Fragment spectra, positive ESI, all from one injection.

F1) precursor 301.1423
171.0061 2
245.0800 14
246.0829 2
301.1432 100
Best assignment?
[M+Na]+ of C16H22O4; probably Dibutyl phthalate, CCCCOC(=O)c1ccccc1C(=O)OCCCC or a near isomer. Likely class: Benzene and substituted derivatives. (p = 0.74). Elutes at 16.1 min.
Peak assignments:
- 245.0800: C12H14NaO4+ (C4H8 lost)
- 301.1432: C16H22NaO4+ (precursor)
Structure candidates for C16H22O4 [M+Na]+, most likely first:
- 0.74 Dibutyl phthalate, CCCCOC(=O)c1ccccc1C(=O)OCCCC
- 0.09 Diisobutyl phthalate, CC(C)COC(=O)c1ccccc1C(=O)OCC(C)C
- 0.17 not listed

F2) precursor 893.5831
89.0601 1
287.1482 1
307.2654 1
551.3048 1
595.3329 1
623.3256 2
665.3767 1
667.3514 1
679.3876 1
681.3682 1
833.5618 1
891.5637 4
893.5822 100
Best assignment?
Neutral losses: C2H4O2 to 833.5618. Fragments with one fitting formula: 89.0601 C4H9O2+. Often a marker: 89.0601 (polyethylene glycol unit); isomers are possible. Elutes at 16.4 min.

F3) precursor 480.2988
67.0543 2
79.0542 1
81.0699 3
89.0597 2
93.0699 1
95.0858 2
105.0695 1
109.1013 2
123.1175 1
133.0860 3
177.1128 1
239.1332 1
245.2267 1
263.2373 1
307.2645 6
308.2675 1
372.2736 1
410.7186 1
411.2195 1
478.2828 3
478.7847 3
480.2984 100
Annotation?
Fragments with one fitting formula: 123.1175 C9H15+, 109.1013 C8H13+, 105.0695 C8H9+, 95.0858 C7H11+, 93.0699 C7H9+, 89.0597 C4H9O2+, 81.0699 C6H9+, 79.0542 C6H7+, 67.0543 C5H7+. Often a marker: 89.0597 (polyethylene glycol unit); isomers are possible. Formula candidates: C23H46NO7S+, score 0.10. Elutes at 16.4 min.

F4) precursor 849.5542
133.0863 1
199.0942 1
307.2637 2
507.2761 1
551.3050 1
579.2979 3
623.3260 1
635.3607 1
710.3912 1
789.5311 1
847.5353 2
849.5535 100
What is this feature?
Neutral losses: C2H4O2 to 789.5311. Fragments with one fitting formula: 133.0863 C6H13O3+. Often a marker: 133.0863 (polyethylene glycol unit); isomers are possible. Elutes at 16.4 min.

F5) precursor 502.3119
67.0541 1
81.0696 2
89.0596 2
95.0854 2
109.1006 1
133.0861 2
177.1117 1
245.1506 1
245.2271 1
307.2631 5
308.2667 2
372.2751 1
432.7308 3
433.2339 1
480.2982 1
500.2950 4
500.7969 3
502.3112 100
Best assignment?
Fragments with one fitting formula: 109.1006 C8H13+, 95.0854 C7H11+, 89.0596 C4H9O2+, 81.0696 C6H9+, 67.0541 C5H7+. Often a marker: 89.0596 (polyethylene glycol unit); isomers are possible. Elutes at 16.4 min.

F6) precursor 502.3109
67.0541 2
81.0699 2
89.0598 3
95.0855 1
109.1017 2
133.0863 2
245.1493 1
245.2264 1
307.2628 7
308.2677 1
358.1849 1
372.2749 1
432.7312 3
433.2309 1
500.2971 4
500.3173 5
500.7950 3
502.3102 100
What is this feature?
Fragments with one fitting formula: 133.0863 C6H13O3+, 109.1017 C8H13+, 95.0855 C7H11+, 89.0598 C4H9O2+, 81.0699 C6H9+, 67.0541 C5H7+. Often a marker: 133.0863 (polyethylene glycol unit), 89.0598 (polyethylene glycol unit); isomers are possible. Elutes at 16.4 min.

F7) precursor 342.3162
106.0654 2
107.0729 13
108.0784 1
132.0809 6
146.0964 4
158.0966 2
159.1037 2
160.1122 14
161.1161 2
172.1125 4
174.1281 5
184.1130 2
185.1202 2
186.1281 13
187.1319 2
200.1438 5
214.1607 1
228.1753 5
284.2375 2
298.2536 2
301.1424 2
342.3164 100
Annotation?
Best ion formula, uncertain: C24H40N+. (p = 0.76). Elutes at 16.4 min.
Peak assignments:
- 106.0654: C7H8N+
- 107.0729: C7H9N+•
- 132.0809: C9H10N+
- 146.0964: C10H12N+ (C14H28 lost)
- 158.0966: C11H12N+ (C13H28 lost)
- 159.1037: C11H13N+•
- 160.1122: C11H14N+ (C13H26 lost)
- 172.1125: C12H14N+ (C12H26 lost)
- 174.1281: C12H16N+ (C12H24 lost)
- 186.1281: C13H16N+ (C11H24 lost)
- 200.1438: C14H18N+ (C10H22 lost)
- 228.1753: C16H22N+ (C8H18 lost)
- 284.2375: C20H30N+ (C4H10 lost)
- 298.2536: C21H32N+ (C3H8 lost)
- 342.3164: C24H40N+ (precursor)

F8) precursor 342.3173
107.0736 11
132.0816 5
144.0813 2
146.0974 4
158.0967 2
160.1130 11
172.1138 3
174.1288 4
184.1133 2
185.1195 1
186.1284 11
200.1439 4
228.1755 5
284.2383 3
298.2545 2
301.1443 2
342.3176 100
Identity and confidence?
Best ion formula, uncertain: C24H40N+. (p = 0.76). Elutes at 16.5 min.
Peak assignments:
- 107.0736: C7H9N+•
- 132.0816: C9H10N+
- 144.0813: C10H10N+ (C14H30 lost)
- 146.0974: C10H12N+ (C14H28 lost)
- 158.0967: C11H12N+ (C13H28 lost)
- 160.1130: C11H14N+ (C13H26 lost)
- 174.1288: C12H16N+ (C12H24 lost)
- 186.1284: C13H16N+ (C11H24 lost)
- 200.1439: C14H18N+ (C10H22 lost)
- 228.1755: C16H22N+ (C8H18 lost)
- 284.2383: C20H30N+ (C4H10 lost)
- 298.2545: C21H32N+ (C3H8 lost)
- 342.3176: C24H40N+ (precursor)

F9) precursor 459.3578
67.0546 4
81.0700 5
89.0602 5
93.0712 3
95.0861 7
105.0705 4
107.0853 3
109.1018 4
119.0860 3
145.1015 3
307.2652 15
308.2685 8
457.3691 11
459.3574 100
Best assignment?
Fragments with one fitting formula: 145.1015 C11H13+, 119.0860 C9H11+, 109.1018 C8H13+, 107.0853 C8H11+, 105.0705 C8H9+, 95.0861 C7H11+, 89.0602 C4H9O2+, 81.0700 C6H9+, 67.0546 C5H7+. Often a marker: 89.0602 (polyethylene glycol unit); isomers are possible. Elutes at 16.5 min.

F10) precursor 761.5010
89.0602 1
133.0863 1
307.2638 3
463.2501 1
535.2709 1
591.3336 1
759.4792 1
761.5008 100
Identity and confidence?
Fragments with one fitting formula: 133.0863 C6H13O3+, 89.0602 C4H9O2+. Often a marker: 133.0863 (polyethylene glycol unit), 89.0602 (polyethylene glycol unit); isomers are possible. Elutes at 16.5 min.

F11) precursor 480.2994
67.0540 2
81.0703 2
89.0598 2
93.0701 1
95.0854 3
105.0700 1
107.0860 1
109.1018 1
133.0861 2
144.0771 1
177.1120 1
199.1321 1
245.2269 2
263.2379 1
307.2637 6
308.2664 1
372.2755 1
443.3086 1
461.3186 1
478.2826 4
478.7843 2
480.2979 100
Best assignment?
Fragments with one fitting formula: 109.1018 C8H13+, 107.0860 C8H11+, 105.0700 C8H9+, 95.0854 C7H11+, 93.0701 C7H9+, 89.0598 C4H9O2+, 81.0703 C6H9+, 67.0540 C5H7+. Often a marker: 89.0598 (polyethylene glycol unit); isomers are possible. Elutes at 16.6 min.

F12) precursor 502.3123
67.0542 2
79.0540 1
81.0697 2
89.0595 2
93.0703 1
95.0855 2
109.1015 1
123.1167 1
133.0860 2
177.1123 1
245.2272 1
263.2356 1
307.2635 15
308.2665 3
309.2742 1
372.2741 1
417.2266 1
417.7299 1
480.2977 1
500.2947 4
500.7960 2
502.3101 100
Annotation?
Fragments with one fitting formula: 123.1167 C9H15+, 109.1015 C8H13+, 95.0855 C7H11+, 89.0595 C4H9O2+, 81.0697 C6H9+, 79.0540 C6H7+, 67.0542 C5H7+. Formula candidates: C24H44N3O8+, score 0.13. Elutes at 16.6 min.

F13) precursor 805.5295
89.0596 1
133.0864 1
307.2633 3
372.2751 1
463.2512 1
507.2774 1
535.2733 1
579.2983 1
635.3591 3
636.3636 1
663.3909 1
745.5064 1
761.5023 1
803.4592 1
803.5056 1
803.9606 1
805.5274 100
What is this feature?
Neutral losses: C2H4O2 to 745.5064. Fragments with one fitting formula: 133.0864 C6H13O3+, 89.0596 C4H9O2+. Often a marker: 133.0864 (polyethylene glycol unit), 89.0596 (polyethylene glycol unit); isomers are possible. Elutes at 16.6 min.

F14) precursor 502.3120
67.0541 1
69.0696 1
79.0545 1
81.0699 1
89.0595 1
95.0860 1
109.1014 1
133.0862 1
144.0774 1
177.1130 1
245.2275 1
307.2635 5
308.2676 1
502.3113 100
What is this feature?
Fragments with one fitting formula: 133.0862 C6H13O3+, 109.1014 C8H13+, 95.0860 C7H11+, 89.0595 C4H9O2+, 81.0699 C6H9+, 79.0545 C6H7+, 69.0696 C5H9+, 67.0541 C5H7+. Often a marker: 133.0862 (polyethylene glycol unit), 89.0595 (polyethylene glycol unit); isomers are possible. Formula candidates: C24H44N3O8+, score 0.27. Elutes at 16.7 min.

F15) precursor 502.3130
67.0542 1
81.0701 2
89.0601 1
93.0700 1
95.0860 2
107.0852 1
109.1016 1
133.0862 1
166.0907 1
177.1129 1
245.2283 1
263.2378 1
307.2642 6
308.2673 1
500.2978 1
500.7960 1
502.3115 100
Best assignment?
Fragments with one fitting formula: 133.0862 C6H13O3+, 109.1016 C8H13+, 107.0852 C8H11+, 95.0860 C7H11+, 93.0700 C7H9+, 89.0601 C4H9O2+, 81.0701 C6H9+, 67.0542 C5H7+. Often a marker: 133.0862 (polyethylene glycol unit), 89.0601 (polyethylene glycol unit); isomers are possible. Formula candidates: C22H49NO9P+, score 0.34. Elutes at 16.7 min.

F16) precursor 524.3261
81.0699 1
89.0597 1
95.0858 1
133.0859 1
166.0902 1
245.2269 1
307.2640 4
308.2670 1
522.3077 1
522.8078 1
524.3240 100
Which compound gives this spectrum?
Fragments with one fitting formula: 95.0858 C7H11+, 89.0597 C4H9O2+, 81.0699 C6H9+. Often a marker: 89.0597 (polyethylene glycol unit); isomers are possible. Formula candidates: C25H50NO8S+, score 0.34. Elutes at 16.7 min.

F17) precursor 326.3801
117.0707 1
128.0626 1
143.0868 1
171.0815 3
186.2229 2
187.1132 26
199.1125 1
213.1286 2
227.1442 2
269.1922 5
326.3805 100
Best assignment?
Best ion formula, uncertain: C22H48N+. Elutes at 16.8 min.

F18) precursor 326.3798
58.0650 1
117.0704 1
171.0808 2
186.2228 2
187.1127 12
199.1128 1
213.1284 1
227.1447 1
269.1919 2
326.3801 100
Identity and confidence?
Best ion formula, uncertain: C22H48N+. Elutes at 16.9 min.

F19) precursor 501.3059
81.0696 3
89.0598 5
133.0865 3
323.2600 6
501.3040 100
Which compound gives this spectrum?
Best ion formula, uncertain: C26H45O9+. (p = 0.90). Elutes at 16.9 min.
Peak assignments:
- 81.0696: C6H9+
- 89.0598: C4H9O2+
- 133.0865: C6H13O3+
- 323.2600: C20H35O3+ (C6H10O6 lost)
- 501.3040: C26H45O9+ (precursor)
Structure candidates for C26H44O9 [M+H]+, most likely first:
- 0.40 CCC(C=C(C)C1CC(OC)CC(O)C(C)(C)C2(O)OC(CC=CC(=O)O1)CC(OC)C2O)CO
- 0.18 CCC(C=C(C)C1CC=CCC(C)(C)C2(O)OC(CC(OC)C(O)C(=O)O1)CC(OC)C2O)CO
- 0.09 CCC(C)COCCOCCOCCOCCOCCOCCOCCOc1ccc(C=O)cc1
- 0.05 CCCCCOCCOCCOCCOCCOCCOCCOCCOc1ccc(C=O)cc1
- 0.28 not listed

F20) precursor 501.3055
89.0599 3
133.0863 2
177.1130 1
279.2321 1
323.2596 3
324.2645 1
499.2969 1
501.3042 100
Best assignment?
Best ion formula, uncertain: C26H45O9+. This scan alone may not settle the call. (p = 0.83). Elutes at 17.0 min.
Peak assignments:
- 89.0599: C4H9O2+
- 133.0863: C6H13O3+
- 177.1130: C8H17O4+
- 279.2321: C18H31O2+
- 323.2596: C20H35O3+ (C6H10O6 lost)
Structure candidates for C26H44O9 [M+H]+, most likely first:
- 0.29 CCC(C=C(C)C1CC(OC)CC(O)C(C)(C)C2(O)OC(CC=CC(=O)O1)CC(OC)C2O)CO
- 0.13 CCC(C=C(C)C1CC=CCC(C)(C)C2(O)OC(CC(OC)C(O)C(=O)O1)CC(OC)C2O)CO
- 0.07 CCC(C)COCCOCCOCCOCCOCCOCCOCCOc1ccc(C=O)cc1
- 0.03 CCCCCOCCOCCOCCOCCOCCOCCOCCOc1ccc(C=O)cc1
- 0.48 not listed

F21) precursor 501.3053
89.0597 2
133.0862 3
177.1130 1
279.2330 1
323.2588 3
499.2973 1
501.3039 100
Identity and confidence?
Best ion formula, uncertain: C26H45O9+. This scan alone may not settle the call. (p = 0.85). Elutes at 17.0 min.
Peak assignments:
- 89.0597: C4H9O2+
- 133.0862: C6H13O3+
- 177.1130: C8H17O4+
- 279.2330: C18H31O2+
- 323.2588: C20H35O3+ (C6H10O6 lost)
Structure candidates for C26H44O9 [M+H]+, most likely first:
- 0.32 CCC(C=C(C)C1CC(OC)CC(O)C(C)(C)C2(O)OC(CC=CC(=O)O1)CC(OC)C2O)CO
- 0.14 CCC(C=C(C)C1CC=CCC(C)(C)C2(O)OC(CC(OC)C(O)C(=O)O1)CC(OC)C2O)CO
- 0.07 CCC(C)COCCOCCOCCOCCOCCOCCOCCOc1ccc(C=O)cc1
- 0.04 CCCCCOCCOCCOCCOCCOCCOCCOCCOc1ccc(C=O)cc1
- 0.43 not listed

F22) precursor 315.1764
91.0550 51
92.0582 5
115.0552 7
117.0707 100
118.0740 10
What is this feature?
Best ion formula, uncertain: C23H23O+. This scan alone may not settle the call. (p = 0.73). Elutes at 17.2 min.
Peak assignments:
- 91.0550: C7H7+
- 115.0552: C9H7+
- 117.0707: C9H9+ (C14H14O lost)

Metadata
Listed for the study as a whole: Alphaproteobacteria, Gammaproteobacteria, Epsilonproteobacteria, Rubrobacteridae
Mass spectrometer: maXis
Material: bacterial cells
Method: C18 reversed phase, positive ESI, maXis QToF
Extract: acetone extract of biomass
Project: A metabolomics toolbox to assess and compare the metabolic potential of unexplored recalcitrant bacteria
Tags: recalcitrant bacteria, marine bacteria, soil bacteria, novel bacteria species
